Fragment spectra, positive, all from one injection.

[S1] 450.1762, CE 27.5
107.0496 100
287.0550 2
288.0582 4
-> Best ion formula, uncertain: C22H28NO9+.
Peak assignments: 107.0496 C7H7O+

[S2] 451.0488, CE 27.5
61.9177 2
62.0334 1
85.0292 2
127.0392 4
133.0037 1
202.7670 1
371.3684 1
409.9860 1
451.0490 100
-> By mass alone: 127.0392 C6H7O3+, 85.0292 C4H5O2+.

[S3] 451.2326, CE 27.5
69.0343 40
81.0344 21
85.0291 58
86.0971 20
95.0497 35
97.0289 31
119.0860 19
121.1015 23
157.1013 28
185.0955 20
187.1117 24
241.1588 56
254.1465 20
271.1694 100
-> Precursor loses C6H12O6 to 271.1694. By mass alone: 157.1013 C12H13+, 121.1015 C9H13+, 119.0860 C9H11+, 97.0289 C5H5O2+, 95.0497 C6H7O+, 86.0971 C5H12N+, 85.0291 C4H5O2+. Commonly read as 86.0971 (leucine or isoleucine immonium), though other structures fit.

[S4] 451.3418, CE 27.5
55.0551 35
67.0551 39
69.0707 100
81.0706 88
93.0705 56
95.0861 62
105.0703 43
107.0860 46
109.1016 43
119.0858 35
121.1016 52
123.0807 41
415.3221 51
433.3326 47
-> Best ion formula, uncertain: C27H47O5+.
Peak assignments: 55.0551 C4H7+; 67.0551 C5H7+; 69.0707 C5H9+; 81.0706 C6H9+; 93.0705 C7H9+; 95.0861 C7H11+; 105.0703 C8H9+; 107.0860 C8H11+; 109.1016 C8H13+; 119.0858 C9H11+; 121.1016 C9H13+; 123.0807 C8H11O+; 415.3221 C27H43O3+ loss of 2 H2O; 433.3326 C27H45O4+ loss of H2O
Candidates, with the chance of each: CC(CO)CCCC(C)C(C(O)CO)C1(C)CCC2C3(C)CCC(O)CC3C(O)C(O)C2(O)C1 as [M+H-2H2O]+, p=0.08; CC(C)CCCC(C)C1CCC(C2=CC(O)C3(O)CC(O)CCC3(C)C2=O)C1(C)CCO as [M+H]+, p=0.03; none of these, p=0.89

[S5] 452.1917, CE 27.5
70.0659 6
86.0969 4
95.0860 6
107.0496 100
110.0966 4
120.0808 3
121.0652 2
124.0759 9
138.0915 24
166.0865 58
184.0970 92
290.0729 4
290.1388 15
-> Best ion formula, uncertain: C22H30NO9+.
Peak assignments: 95.0860 C7H11+; 107.0496 C7H7O+; 166.0865 C9H12NO2+; 184.0970 C9H14NO3+; 290.1388 C16H20NO4+

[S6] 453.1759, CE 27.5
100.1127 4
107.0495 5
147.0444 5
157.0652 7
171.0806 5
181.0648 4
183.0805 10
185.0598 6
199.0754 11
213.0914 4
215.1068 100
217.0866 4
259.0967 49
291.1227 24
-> Ion C22H29O10+, likely [M+H]+ of C22H28O10; structure open.
Peak assignments: 107.0495 C7H7O+; 147.0444 C9H7O2+; 157.0652 C11H9O+; 171.0806 C12H11O+; 183.0805 C13H11O+; 185.0598 C12H9O2+; 199.0754 C13H11O2+; 215.1068 C14H15O2+; 259.0967 C15H15O4+; 291.1227 C16H19O5+

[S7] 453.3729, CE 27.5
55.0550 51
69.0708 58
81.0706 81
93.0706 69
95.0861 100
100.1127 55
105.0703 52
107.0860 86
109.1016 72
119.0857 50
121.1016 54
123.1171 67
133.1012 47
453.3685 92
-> By mass alone: 133.1012 C10H13+, 123.1171 C9H15+, 121.1016 C9H13+, 119.0857 C9H11+, 109.1016 C8H13+, 107.0860 C8H11+, 105.0703 C8H9+, 100.1127 C6H14N+, 95.0861 C7H11+, 93.0706 C7H9+, 81.0706 C6H9+.

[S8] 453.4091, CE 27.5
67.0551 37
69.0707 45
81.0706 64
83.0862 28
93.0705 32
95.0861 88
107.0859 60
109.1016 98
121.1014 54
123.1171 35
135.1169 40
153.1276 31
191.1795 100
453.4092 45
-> Best ion formula, uncertain: C32H53O+.
Peak assignments: 67.0551 C5H7+; 69.0707 C5H9+; 81.0706 C6H9+; 83.0862 C6H11+; 93.0705 C7H9+; 95.0861 C7H11+; 107.0859 C8H11+; 109.1016 C8H13+; 121.1014 C9H13+; 123.1171 C9H15+; 135.1169 C10H15+; 153.1276 C10H17O+; 191.1795 C14H23+; 453.4092 C32H53O+ (precursor)

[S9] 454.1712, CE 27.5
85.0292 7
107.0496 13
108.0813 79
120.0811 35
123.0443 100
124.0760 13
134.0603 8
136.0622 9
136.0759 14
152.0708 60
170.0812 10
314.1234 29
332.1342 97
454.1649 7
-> By mass alone: 152.0708 C8H10NO2+, 136.0759 C8H10NO+, 136.0622 C5H6N5+, 124.0760 C7H10NO+, 123.0443 C7H7O2+, 120.0811 C8H10N+, 108.0813 C7H10N+, 107.0496 C7H7O+. Commonly read as 120.0811 (phenylalanine immonium), though other structures fit.

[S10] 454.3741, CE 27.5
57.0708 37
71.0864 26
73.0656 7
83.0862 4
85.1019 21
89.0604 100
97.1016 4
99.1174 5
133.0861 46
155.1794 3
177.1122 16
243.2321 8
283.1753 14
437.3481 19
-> [M+NH4]+ of C23H48O7; a weak lead is CCCCCCCCCCCOCCOCCOCCOCCOCCOCCO or something close to it.
Peak assignments: 57.0708 C4H9+; 71.0864 C5H11+; 73.0656 C4H9O+; 85.1019 C6H13+; 89.0604 C4H9O2+; 99.1174 C7H15+; 133.0861 C6H13O3+; 177.1122 C8H17O4+; 243.2321 C15H31O2+; 283.1753 C12H27O7+; 437.3481 C23H49O7+ loss of NH3
Candidates for C23H48O7 [M+NH4]+, with the chance of each: CCCCCCCCCCCOCCOCCOCCOCCOCCOCCO, p=0.67; none of these, p=0.33

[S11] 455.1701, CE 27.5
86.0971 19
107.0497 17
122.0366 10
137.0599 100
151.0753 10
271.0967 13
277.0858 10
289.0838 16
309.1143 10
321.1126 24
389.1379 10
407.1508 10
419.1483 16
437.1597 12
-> Precursor loses H2O to 437.1597. By mass alone: 107.0497 C7H7O+, 86.0971 C5H12N+. Commonly read as 86.0971 (leucine or isoleucine immonium), though other structures fit.

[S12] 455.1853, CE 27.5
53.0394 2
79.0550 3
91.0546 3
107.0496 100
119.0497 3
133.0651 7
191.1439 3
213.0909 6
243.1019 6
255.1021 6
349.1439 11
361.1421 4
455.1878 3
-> Ion C29H27O5+, likely [M+H]+ of C29H26O5; structure open.
Peak assignments: 107.0496 C7H7O+; 133.0651 C9H9O+; 213.0909 C14H13O2+; 243.1019 C15H15O3+; 255.1021 C16H15O3+; 349.1439 C22H21O4+; 455.1878 C29H27O5+ (precursor)

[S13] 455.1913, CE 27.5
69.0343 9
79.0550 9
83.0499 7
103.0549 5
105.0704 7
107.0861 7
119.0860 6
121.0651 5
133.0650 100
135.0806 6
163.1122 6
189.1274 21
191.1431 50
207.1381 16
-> Best ion formula, uncertain: C22H31O10+.
Peak assignments: 69.0343 C4H5O+; 79.0550 C6H7+; 83.0499 C5H7O+; 103.0549 C8H7+; 105.0704 C8H9+; 107.0861 C8H11+; 119.0860 C9H11+; 121.0651 C8H9O+; 133.0650 C9H9O+; 135.0806 C9H11O+; 163.1122 C11H15O+; 189.1274 C13H17O+; 191.1431 C13H19O+; 207.1381 C13H19O2+

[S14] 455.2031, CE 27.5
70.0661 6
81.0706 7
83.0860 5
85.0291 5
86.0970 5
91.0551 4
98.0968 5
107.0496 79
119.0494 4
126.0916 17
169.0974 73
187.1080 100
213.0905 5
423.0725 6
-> By mass alone: 169.0974 C8H13N2O2+, 126.0916 C7H12NO+, 107.0496 C7H7O+, 98.0968 C6H12N+, 86.0970 C5H12N+, 85.0291 C4H5O2+, 81.0706 C6H9+.

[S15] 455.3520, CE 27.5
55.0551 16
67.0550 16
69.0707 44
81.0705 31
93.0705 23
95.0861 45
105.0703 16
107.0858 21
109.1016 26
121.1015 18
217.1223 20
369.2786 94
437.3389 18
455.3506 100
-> By mass alone: 121.1015 C9H13+, 109.1016 C8H13+, 107.0858 C8H11+, 105.0703 C8H9+, 95.0861 C7H11+, 93.0705 C7H9+, 81.0705 C6H9+.

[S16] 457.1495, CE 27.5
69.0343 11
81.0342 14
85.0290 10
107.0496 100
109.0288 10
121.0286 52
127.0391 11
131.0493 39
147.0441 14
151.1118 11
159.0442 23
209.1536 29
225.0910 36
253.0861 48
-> Best ion formula, uncertain: C24H25O9+.
Peak assignments: 69.0343 C4H5O+; 81.0342 C5H5O+; 85.0290 C4H5O2+; 107.0496 C7H7O+; 109.0288 C6H5O2+; 121.0286 C7H5O2+; 127.0391 C6H7O3+; 131.0493 C9H7O+; 147.0441 C9H7O2+; 151.1118 C10H15O+; 159.0442 C10H7O2+; 225.0910 C15H13O2+; 253.0861 C16H13O3+

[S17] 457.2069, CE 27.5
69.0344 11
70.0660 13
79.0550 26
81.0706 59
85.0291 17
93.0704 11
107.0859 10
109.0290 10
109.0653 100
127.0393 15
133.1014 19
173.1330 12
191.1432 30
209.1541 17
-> Precursor loses C12H20O10 to 133.1014. By mass alone: 173.1330 C13H17+, 133.1014 C10H13+, 127.0393 C6H7O3+, 109.0653 C7H9O+, 109.0290 C6H5O2+, 107.0859 C8H11+, 93.0704 C7H9+, 85.0291 C4H5O2+, 81.0706 C6H9+, 79.0550 C6H7+.

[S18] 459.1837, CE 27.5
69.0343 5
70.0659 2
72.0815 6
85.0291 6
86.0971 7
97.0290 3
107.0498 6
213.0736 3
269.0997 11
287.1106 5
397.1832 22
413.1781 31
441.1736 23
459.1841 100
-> Precursor loses H2O to 441.1736. By mass alone: 107.0498 C7H7O+, 97.0290 C5H5O2+, 86.0971 C5H12N+, 85.0291 C4H5O2+, 72.0815 C4H10N+, 70.0659 C4H8N+. Commonly read as 86.0971 (leucine or isoleucine immonium), though other structures fit.

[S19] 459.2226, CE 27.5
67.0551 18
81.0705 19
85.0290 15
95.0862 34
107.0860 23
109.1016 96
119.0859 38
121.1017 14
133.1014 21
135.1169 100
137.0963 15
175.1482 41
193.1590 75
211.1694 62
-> [M+H]+ of C22H34O10; a weak lead is CC1=CC(=O)CC(C)(C)C1CCC(C)OC1OC(COC(=O)CC(=O)O)C(O)C(O)C1O or something close to it.
Peak assignments: 67.0551 C5H7+; 81.0705 C6H9+; 85.0290 C4H5O2+; 95.0862 C7H11+; 107.0860 C8H11+; 109.1016 C8H13+; 119.0859 C9H11+; 121.1017 C9H13+; 133.1014 C10H13+; 135.1169 C10H15+; 137.0963 C9H13O+; 175.1482 C13H19+; 193.1590 C13H21O+; 211.1694 C13H23O2+
Candidates for C22H34O10 [M+H]+, with the chance of each: CC1=CC(=O)CC(C)(C)C1CCC(C)OC1OC(COC(=O)CC(=O)O)C(O)C(O)C1O, p=0.68; none of these, p=0.32

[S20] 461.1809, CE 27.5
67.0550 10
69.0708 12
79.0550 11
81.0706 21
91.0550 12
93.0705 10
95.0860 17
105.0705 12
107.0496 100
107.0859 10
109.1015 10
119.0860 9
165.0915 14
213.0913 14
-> Best ion formula, uncertain: C24H29O9+.
Peak assignments: 67.0550 C5H7+; 69.0708 C5H9+; 79.0550 C6H7+; 81.0706 C6H9+; 91.0550 C7H7+; 93.0705 C7H9+; 95.0860 C7H11+; 105.0705 C8H9+; 107.0496 C7H7O+; 107.0859 C8H11+; 109.1015 C8H13+; 119.0860 C9H11+; 165.0915 C10H13O2+; 213.0913 C14H13O2+

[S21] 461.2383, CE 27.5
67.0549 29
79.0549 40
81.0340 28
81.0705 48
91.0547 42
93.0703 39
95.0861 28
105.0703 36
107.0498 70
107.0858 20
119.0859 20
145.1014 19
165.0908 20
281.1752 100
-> Ion C22H37O10+, likely [M+H]+ of C22H36O10; structure open.
Peak assignments: 67.0549 C5H7+; 79.0549 C6H7+; 81.0340 C5H5O+; 81.0705 C6H9+; 91.0547 C7H7+; 93.0703 C7H9+; 95.0861 C7H11+; 105.0703 C8H9+; 107.0498 C7H7O+; 107.0858 C8H11+; 119.0859 C9H11+; 145.1014 C11H13+; 165.0908 C10H13O2+; 281.1752 C16H25O4+

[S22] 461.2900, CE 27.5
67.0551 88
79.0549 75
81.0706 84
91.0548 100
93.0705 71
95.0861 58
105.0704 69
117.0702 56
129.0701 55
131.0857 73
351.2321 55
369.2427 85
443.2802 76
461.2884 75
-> Precursor loses H2O to 443.2802. By mass alone: 131.0857 C10H11+, 129.0701 C10H9+, 117.0702 C9H9+, 105.0704 C8H9+, 95.0861 C7H11+, 93.0705 C7H9+, 91.0548 C7H7+, 81.0706 C6H9+, 79.0549 C6H7+. Commonly read as 91.0548 (benzyl or tropylium), though other structures fit.

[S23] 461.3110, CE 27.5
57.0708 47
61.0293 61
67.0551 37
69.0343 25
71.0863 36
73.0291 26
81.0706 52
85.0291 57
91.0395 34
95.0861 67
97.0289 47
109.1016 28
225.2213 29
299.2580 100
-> Best ion formula, uncertain: C24H45O8+.
Peak assignments: 57.0708 C4H9+; 61.0293 C2H5O2+; 67.0551 C5H7+; 69.0343 C4H5O+; 71.0863 C5H11+; 73.0291 C3H5O2+; 81.0706 C6H9+; 85.0291 C4H5O2+; 91.0395 C3H7O3+; 95.0861 C7H11+; 97.0289 C5H5O2+; 109.1016 C8H13+; 225.2213 C15H29O+

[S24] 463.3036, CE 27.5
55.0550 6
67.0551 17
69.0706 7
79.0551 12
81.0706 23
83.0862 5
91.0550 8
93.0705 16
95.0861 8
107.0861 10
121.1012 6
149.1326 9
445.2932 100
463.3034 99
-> Ion C25H44NaO6+, likely [M+Na]+ of C25H44O6; structure open.
Peak assignments: 55.0550 C4H7+; 67.0551 C5H7+; 69.0706 C5H9+; 79.0551 C6H7+; 81.0706 C6H9+; 83.0862 C6H11+; 91.0550 C7H7+; 93.0705 C7H9+; 95.0861 C7H11+; 107.0861 C8H11+; 121.1012 C9H13+; 149.1326 C11H17+; 445.2932 C25H42NaO5+ loss of H2O; 463.3034 C25H44NaO6+ (precursor)

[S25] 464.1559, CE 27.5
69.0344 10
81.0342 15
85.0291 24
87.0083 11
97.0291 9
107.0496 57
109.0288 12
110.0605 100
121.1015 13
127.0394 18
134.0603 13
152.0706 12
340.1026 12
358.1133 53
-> Ion C22H26NO10+, likely [M+H]+ of C22H25NO10; structure open.
Peak assignments: 69.0344 C4H5O+; 81.0342 C5H5O+; 85.0291 C4H5O2+; 87.0083 C3H3O3+; 97.0291 C5H5O2+; 107.0496 C7H7O+; 109.0288 C6H5O2+; 110.0605 C6H8NO+; 121.1015 C9H13+; 127.0394 C6H7O3+; 134.0603 C8H8NO+; 152.0706 C8H10NO2+; 358.1133 C15H20NO9+

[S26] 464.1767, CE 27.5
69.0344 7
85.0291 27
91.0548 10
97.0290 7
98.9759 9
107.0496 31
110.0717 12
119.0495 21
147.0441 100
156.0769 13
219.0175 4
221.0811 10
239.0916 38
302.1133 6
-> Ion C19H30NO12+, likely [M+NH4]+ of C19H26O12; structure open.
Peak assignments: 69.0344 C4H5O+; 85.0291 C4H5O2+; 91.0548 C7H7+; 97.0290 C5H5O2+; 107.0496 C7H7O+; 119.0495 C8H7O+; 147.0441 C9H7O2+; 221.0811 C12H13O4+; 239.0916 C12H15O5+

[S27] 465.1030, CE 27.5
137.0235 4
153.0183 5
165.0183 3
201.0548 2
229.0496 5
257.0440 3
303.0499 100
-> The ion is C21H21O12+.

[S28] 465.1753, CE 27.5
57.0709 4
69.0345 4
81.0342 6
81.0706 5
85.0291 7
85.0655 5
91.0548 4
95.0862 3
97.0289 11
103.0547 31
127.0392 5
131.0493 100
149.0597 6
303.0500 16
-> Best ion formula, uncertain: C23H29O10+.
Peak assignments: 69.0345 C4H5O+; 81.0342 C5H5O+; 81.0706 C6H9+; 85.0291 C4H5O2+; 85.0655 C5H9O+; 97.0289 C5H5O2+; 103.0547 C8H7+; 127.0392 C6H7O3+; 131.0493 C9H7O+; 149.0597 C9H9O2+; 303.0500 C15H11O7+

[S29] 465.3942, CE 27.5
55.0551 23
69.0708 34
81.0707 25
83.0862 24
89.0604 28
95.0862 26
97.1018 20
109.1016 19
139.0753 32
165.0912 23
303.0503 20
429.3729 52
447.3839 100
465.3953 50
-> Ion C29H53O4+, likely [M+H]+ of C29H52O4; structure open.
Peak assignments: 55.0551 C4H7+; 69.0708 C5H9+; 81.0707 C6H9+; 83.0862 C6H11+; 95.0862 C7H11+; 97.1018 C7H13+; 109.1016 C8H13+; 139.0753 C8H11O2+; 165.0912 C10H13O2+; 429.3729 C29H49O2+ loss of 2 H2O; 447.3839 C29H51O3+ loss of H2O; 465.3953 C29H53O4+ (precursor)
Candidates for C29H52O4 [M+H]+, with the chance of each: CC1=C(C)C(O)(C(C)O)C2(CCC(C)(CCCC(C)CCCC(C)CCCC(C)C)O2)C1=O (in silico), p=0.11; none of these, p=0.89

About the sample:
Organism listed for the study: Bletilla striata
MS platform: Q Exactive
Title: Reference metabolome of Bletilla striata, several tissues, redundant spectra removed
